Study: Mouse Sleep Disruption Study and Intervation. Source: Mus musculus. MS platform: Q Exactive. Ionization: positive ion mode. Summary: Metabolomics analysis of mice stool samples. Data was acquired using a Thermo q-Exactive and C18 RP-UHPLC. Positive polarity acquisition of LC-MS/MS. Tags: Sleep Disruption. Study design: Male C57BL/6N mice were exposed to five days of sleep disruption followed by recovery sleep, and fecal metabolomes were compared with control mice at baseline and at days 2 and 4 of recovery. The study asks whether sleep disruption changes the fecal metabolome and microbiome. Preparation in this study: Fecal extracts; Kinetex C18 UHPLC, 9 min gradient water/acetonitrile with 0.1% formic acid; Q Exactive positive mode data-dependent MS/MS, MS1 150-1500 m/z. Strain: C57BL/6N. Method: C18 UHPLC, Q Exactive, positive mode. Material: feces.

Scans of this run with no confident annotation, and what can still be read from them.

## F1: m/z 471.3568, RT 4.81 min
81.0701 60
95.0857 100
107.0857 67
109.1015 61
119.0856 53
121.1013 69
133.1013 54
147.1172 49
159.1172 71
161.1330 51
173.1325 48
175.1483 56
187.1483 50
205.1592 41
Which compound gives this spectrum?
Fragments with one fitting formula: 173.1325 C13H17+, 161.1330 C12H17+, 159.1172 C12H15+, 147.1172 C11H15+, 119.0856 C9H11+, 109.1015 C8H13+, 107.0857 C8H11+, 95.0857 C7H11+, 81.0701 C6H9+. Formula candidates: C29H47N2O3+, score 0.22.

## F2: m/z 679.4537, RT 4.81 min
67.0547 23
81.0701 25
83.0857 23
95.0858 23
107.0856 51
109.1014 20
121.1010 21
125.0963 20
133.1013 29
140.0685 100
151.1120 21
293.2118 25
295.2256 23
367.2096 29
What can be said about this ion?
Fragments with one fitting formula: 109.1014 C8H13+, 107.0856 C8H11+, 95.0858 C7H11+, 83.0857 C6H11+, 81.0701 C6H9+, 67.0547 C5H7+.

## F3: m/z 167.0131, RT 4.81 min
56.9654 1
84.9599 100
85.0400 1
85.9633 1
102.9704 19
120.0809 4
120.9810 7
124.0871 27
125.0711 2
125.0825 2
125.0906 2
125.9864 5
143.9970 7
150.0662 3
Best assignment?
Reads as calcium adduct ion (CaC5H7N2O2+).

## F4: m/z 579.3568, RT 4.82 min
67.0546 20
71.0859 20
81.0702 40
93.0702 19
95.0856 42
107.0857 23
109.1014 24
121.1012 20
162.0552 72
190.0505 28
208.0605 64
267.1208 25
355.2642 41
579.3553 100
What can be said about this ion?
Fragments with one fitting formula: 109.1014 C8H13+, 107.0857 C8H11+, 95.0856 C7H11+, 93.0702 C7H9+, 81.0702 C6H9+, 71.0859 C5H11+, 67.0546 C5H7+.

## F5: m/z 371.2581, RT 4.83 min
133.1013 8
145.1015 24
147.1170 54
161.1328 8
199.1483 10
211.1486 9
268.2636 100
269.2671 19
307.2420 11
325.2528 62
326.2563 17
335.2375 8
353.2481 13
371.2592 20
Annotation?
Ion formula C24H35O3+; adduct and structure open.
Ranked candidates for C24H36O4 [M+H-H2O]+: 3,12-Diketocholanic acid, CC(CCC(=O)O)C1CCC2C3CCC4CC(=O)CCC4(C)C3CC(=O)C12C: 0.42; something else: 0.58
Peaks: 145.1015 C11H13+; 147.1170 C11H15+; 161.1328 C12H17+; 199.1483 C15H19+; 211.1486 C16H19+; 307.2420 C23H31+ loss of CH2O2 + H2O; 325.2528 C23H33O+ loss of CH2O2; 335.2375 C24H31O+ loss of 2 H2O; 353.2481 C24H33O2+ loss of H2O; 371.2592 C24H35O3+ precursor

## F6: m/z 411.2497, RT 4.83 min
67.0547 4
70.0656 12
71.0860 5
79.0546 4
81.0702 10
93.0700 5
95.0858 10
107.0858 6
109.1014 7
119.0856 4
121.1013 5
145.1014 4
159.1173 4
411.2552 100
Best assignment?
Fragments with one fitting formula: 159.1173 C12H15+, 145.1014 C11H13+, 119.0856 C9H11+, 109.1014 C8H13+, 107.0858 C8H11+, 95.0858 C7H11+, 93.0700 C7H9+, 81.0702 C6H9+, 79.0546 C6H7+, 71.0860 C5H11+, 70.0656 C4H8N+, 67.0547 C5H7+. Possible markers: 70.0656 (proline immonium). Formula candidates: C21H35N2O6+, score 0.25.

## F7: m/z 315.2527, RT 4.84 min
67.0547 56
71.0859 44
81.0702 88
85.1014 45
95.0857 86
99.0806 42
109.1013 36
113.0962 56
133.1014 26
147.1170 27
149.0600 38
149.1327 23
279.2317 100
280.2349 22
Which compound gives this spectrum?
Likely formula C18H34O4 ([M+H]+, ion C18H35O4+). Class: Fatty Acyls.
Peaks: 67.0547 C5H7+; 71.0859 C5H11+; 81.0702 C6H9+; 85.1014 C6H13+; 95.0857 C7H11+; 99.0806 C6H11O+; 109.1013 C8H13+; 113.0962 C7H13O+; 147.1170 C11H15+; 149.1327 C11H17+; 279.2317 C18H31O2+ loss of 2 H2O

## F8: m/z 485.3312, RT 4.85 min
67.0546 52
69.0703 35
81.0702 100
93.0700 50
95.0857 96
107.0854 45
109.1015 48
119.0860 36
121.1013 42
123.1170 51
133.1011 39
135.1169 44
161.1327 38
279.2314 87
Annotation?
Fragments with one fitting formula: 161.1327 C12H17+, 135.1169 C10H15+, 123.1170 C9H15+, 119.0860 C9H11+, 109.1015 C8H13+, 107.0854 C8H11+, 95.0857 C7H11+, 93.0700 C7H9+, 81.0702 C6H9+, 69.0703 C5H9+, 67.0546 C5H7+. Formula candidates: C27H49O5S+, score 0.12.

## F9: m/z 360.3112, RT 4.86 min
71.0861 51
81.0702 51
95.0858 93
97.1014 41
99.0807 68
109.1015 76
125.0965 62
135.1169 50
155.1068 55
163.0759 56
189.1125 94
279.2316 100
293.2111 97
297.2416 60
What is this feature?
Likely formula C20H38O4 ([M+NH4]+, ion C20H42NO4+).
Peaks: 71.0861 C5H11+; 81.0702 C6H9+; 95.0858 C7H11+; 97.1014 C7H13+; 99.0807 C6H11O+; 109.1015 C8H13+; 125.0965 C8H13O+; 135.1169 C10H15+; 155.1068 C9H15O2+; 189.1125 C9H17O4+; 279.2316 C18H31O2+ loss of C2H11NO2; 297.2416 C18H33O3+ loss of C2H9NO

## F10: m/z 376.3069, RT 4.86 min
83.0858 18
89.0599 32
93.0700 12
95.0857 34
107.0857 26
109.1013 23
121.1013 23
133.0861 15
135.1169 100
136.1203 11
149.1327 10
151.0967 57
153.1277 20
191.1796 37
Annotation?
Likely formula C20H38O5 ([M+NH4]+, ion C20H42NO5+).
Peaks: 83.0858 C6H11+; 93.0700 C7H9+; 95.0857 C7H11+; 107.0857 C8H11+; 109.1013 C8H13+; 135.1169 C10H15+; 149.1327 C11H17+; 151.0967 C6H15O4+; 153.1277 C10H17O+; 191.1796 C14H23+

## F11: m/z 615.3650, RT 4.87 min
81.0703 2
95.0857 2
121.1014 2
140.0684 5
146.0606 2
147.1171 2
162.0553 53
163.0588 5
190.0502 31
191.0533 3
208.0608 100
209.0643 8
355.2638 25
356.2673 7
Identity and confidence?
Best ion formula, uncertain: C34H51N2O8+.
Peaks: 162.0553 C9H8NO2+; 190.0502 C10H8NO3+; 208.0608 C10H10NO4+; 355.2638 C24H35O2+

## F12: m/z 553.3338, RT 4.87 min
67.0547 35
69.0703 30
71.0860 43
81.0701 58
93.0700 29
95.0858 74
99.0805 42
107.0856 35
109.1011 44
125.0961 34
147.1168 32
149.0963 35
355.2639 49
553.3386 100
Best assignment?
Formula candidates: C30H49O9+, score 0.51; C37H45O4+, score 0.26. If C30H49O9+: fragments: 355.2639 C24H35O2+, 149.0963 C10H13O+, 147.1168 C11H15+, 125.0961 C8H13O+, 109.1011 C8H13+, 107.0856 C8H11+, 99.0805 C6H11O+, 95.0858 C7H11+, 93.0700 C7H9+, 81.0701 C6H9+, 71.0860 C5H11+, 69.0703 C5H9+, 67.0547 C5H7+.

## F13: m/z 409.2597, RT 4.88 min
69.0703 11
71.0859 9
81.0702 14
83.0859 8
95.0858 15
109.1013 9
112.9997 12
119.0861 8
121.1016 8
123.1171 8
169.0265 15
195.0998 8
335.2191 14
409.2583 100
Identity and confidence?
Fragments with one fitting formula: 123.1171 C9H15+, 119.0861 C9H11+, 109.1013 C8H13+, 95.0858 C7H11+, 83.0859 C6H11+, 81.0702 C6H9+, 71.0859 C5H11+, 69.0703 C5H9+.

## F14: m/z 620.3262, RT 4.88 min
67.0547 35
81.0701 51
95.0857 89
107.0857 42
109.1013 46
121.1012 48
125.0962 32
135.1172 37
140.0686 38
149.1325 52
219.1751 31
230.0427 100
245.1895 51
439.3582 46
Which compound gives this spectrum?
Best ion formula, uncertain: C33H50NO8S+. This scan alone may not settle the call.
Peaks: 67.0547 C5H7+; 81.0701 C6H9+; 95.0857 C7H11+; 107.0857 C8H11+; 109.1013 C8H13+; 125.0962 C8H13O+; 135.1172 C10H15+; 149.1325 C11H17+; 219.1751 C15H23O+; 230.0427 C9H10O7+•; 245.1895 C17H25O+; 439.3582 C30H47O2+

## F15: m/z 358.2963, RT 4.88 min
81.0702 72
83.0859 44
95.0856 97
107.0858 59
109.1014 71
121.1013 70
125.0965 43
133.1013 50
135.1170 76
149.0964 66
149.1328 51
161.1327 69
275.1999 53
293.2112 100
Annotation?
Ion formula C20H40NO4+; adduct and structure open. This scan alone may not settle the call.
Peaks: 81.0702 C6H9+; 83.0859 C6H11+; 95.0856 C7H11+; 107.0858 C8H11+; 109.1014 C8H13+; 125.0965 C8H13O+; 135.1170 C10H15+; 149.0964 C10H13O+; 149.1328 C11H17+; 161.1327 C12H17+

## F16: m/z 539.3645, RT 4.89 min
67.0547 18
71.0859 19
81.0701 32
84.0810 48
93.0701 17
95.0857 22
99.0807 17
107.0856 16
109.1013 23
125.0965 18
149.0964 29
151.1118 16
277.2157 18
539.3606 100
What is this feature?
Fragments with one fitting formula: 109.1013 C8H13+, 107.0856 C8H11+, 95.0857 C7H11+, 93.0701 C7H9+, 84.0810 C5H10N+, 81.0701 C6H9+, 71.0859 C5H11+, 67.0547 C5H7+. Possible markers: 84.0810 (lysine or pipecolate immonium).

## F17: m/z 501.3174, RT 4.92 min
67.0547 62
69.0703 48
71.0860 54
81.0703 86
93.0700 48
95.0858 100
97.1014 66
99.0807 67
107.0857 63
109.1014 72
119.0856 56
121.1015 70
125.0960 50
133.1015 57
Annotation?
Ion formula C30H45O6+; adduct and structure open. This scan alone may not settle the call.
Peaks: 67.0547 C5H7+; 69.0703 C5H9+; 71.0860 C5H11+; 81.0703 C6H9+; 93.0700 C7H9+; 95.0858 C7H11+; 97.1014 C7H13+; 99.0807 C6H11O+; 107.0857 C8H11+; 109.1014 C8H13+; 119.0856 C9H11+; 125.0960 C8H13O+

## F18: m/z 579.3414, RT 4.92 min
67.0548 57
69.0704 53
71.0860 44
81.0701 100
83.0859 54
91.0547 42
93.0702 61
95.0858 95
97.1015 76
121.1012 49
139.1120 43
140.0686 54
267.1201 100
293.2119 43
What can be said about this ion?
Fragments with one fitting formula: 97.1015 C7H13+, 95.0858 C7H11+, 93.0702 C7H9+, 91.0547 C7H7+, 83.0859 C6H11+, 81.0701 C6H9+, 71.0860 C5H11+, 69.0704 C5H9+, 67.0548 C5H7+. Possible markers: 91.0547 (benzyl or tropylium).

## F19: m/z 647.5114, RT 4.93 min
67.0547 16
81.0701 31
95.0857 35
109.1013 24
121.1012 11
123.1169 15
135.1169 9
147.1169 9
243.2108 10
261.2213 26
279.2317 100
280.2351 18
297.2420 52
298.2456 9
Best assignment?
Best ion formula, uncertain: C36H71O9+. This ion alone may not settle the call.
Peaks: 67.0547 C5H7+; 81.0701 C6H9+; 95.0857 C7H11+; 109.1013 C8H13+; 123.1169 C9H15+; 135.1169 C10H15+; 147.1169 C11H15+; 243.2108 C18H27+; 261.2213 C18H29O+; 279.2317 C18H31O2+; 297.2420 C18H33O3+

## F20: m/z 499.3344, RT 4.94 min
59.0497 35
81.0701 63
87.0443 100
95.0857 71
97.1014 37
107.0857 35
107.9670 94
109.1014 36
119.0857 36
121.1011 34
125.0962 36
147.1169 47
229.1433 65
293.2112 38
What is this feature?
Fragments with one fitting formula: 147.1169 C11H15+, 119.0857 C9H11+, 109.1014 C8H13+, 107.0857 C8H11+, 97.1014 C7H13+, 95.0857 C7H11+, 87.0443 C4H7O2+, 81.0701 C6H9+, 59.0497 C3H7O+.

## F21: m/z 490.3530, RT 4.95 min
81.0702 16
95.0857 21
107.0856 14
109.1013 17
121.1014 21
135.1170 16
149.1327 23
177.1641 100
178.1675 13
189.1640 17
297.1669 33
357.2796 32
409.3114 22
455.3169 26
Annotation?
Likely formula C29H44O5 ([M+NH4]+, ion C29H48NO5+).
Peaks: 81.0702 C6H9+; 95.0857 C7H11+; 107.0856 C8H11+; 109.1013 C8H13+; 135.1170 C10H15+; 149.1327 C11H17+; 177.1641 C13H21+; 189.1640 C14H21+; 357.2796 C24H37O2+; 409.3114 C28H41O2+ loss of CH7NO3; 455.3169 C29H43O4+ loss of H2O + NH3

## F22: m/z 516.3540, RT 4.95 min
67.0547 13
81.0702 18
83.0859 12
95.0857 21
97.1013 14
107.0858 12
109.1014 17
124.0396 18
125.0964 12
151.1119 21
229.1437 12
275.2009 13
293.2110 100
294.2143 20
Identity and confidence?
Fragments with one fitting formula: 109.1014 C8H13+, 107.0858 C8H11+, 97.1013 C7H13+, 95.0857 C7H11+, 83.0859 C6H11+, 81.0702 C6H9+, 67.0547 C5H7+. Formula candidates: C27H50NO8+, score 0.46.

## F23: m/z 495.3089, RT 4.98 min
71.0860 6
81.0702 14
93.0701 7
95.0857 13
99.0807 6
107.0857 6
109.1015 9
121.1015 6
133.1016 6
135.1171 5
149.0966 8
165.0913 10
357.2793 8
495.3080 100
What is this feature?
Best ion formula, uncertain: C29H44NaO5+. This ion alone may not settle the call.
Peaks: 71.0860 C5H11+; 81.0702 C6H9+; 93.0701 C7H9+; 95.0857 C7H11+; 99.0807 C6H11O+; 107.0857 C8H11+; 109.1015 C8H13+; 135.1171 C10H15+; 149.0966 C10H13O+; 165.0913 C10H13O2+; 495.3080 C29H44NaO5+ precursor

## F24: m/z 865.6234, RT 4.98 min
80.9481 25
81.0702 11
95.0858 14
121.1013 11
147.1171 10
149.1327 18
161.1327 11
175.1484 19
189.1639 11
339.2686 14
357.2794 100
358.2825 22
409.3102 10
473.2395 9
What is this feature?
Fragments with one fitting formula: 161.1327 C12H17+, 149.1327 C11H17+, 147.1171 C11H15+, 95.0858 C7H11+, 81.0702 C6H9+.

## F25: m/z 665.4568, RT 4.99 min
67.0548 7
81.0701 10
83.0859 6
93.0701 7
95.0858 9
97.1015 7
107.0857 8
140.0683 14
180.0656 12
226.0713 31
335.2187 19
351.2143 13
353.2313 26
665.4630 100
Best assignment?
Likely formula C36H66O9 ([M+Na]+, ion C36H66NaO9+). This scan alone may not settle the call.
Peaks: 67.0548 C5H7+; 81.0701 C6H9+; 83.0859 C6H11+; 93.0701 C7H9+; 95.0858 C7H11+; 97.1015 C7H13+; 107.0857 C8H11+; 335.2187 C18H32NaO4+; 351.2143 C18H32NaO5+; 665.4630 C36H66NaO9+ precursor

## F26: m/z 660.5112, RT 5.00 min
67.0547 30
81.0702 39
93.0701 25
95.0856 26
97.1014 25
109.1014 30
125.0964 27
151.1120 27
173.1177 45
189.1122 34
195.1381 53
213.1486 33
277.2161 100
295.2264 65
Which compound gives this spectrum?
Fragments with one fitting formula: 109.1014 C8H13+, 97.1014 C7H13+, 95.0856 C7H11+, 93.0701 C7H9+, 81.0702 C6H9+, 67.0547 C5H7+. Formula candidates: C40H71NO4P+, score 0.15.

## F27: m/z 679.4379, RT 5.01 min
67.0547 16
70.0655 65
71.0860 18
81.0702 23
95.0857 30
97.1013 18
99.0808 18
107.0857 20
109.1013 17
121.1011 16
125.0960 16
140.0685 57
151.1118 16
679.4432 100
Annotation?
Fragments with one fitting formula: 109.1013 C8H13+, 107.0857 C8H11+, 97.1013 C7H13+, 95.0857 C7H11+, 81.0702 C6H9+, 71.0860 C5H11+, 70.0655 C4H8N+, 67.0547 C5H7+. Possible markers: 70.0655 (proline immonium).

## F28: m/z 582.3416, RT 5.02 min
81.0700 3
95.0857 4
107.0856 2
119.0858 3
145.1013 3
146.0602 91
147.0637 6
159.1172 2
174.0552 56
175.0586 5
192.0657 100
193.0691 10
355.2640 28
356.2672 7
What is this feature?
Likely formula C34H47NO7 ([M+H]+, ion C34H48NO7+). This scan alone may not settle the call.
Ranked candidates for C34H47NO7 [M+H]+: CC(CCC(=O)O)C1CCC2C3C(O)CC4CC(OC(=O)CC5C(=O)Nc6ccccc65)CCC4(C)C3CC(O)C12C (in silico): 0.13; something else: 0.87
Peaks: 95.0857 C7H11+; 146.0602 C9H8NO+; 174.0552 C10H8NO2+; 192.0657 C10H10NO3+; 355.2640 C24H35O2+

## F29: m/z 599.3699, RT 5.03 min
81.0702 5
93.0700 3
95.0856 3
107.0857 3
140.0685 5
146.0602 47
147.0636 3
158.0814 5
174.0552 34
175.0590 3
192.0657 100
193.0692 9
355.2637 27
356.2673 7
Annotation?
Best ion formula, uncertain: C34H51N2O7+.
Ranked candidates for C34H47NO7 [M+NH4]+: CC(CCC(=O)O)C1CCC2C3C(O)CC4CC(OC(=O)CC5C(=O)Nc6ccccc65)CCC4(C)C3CC(O)C12C (in silico): 0.17; something else: 0.83
Peaks: 81.0702 C6H9+; 146.0602 C9H8NO+; 158.0814 C7H12NO3+; 174.0552 C10H8NO2+; 192.0657 C10H10NO3+; 355.2637 C24H35O2+
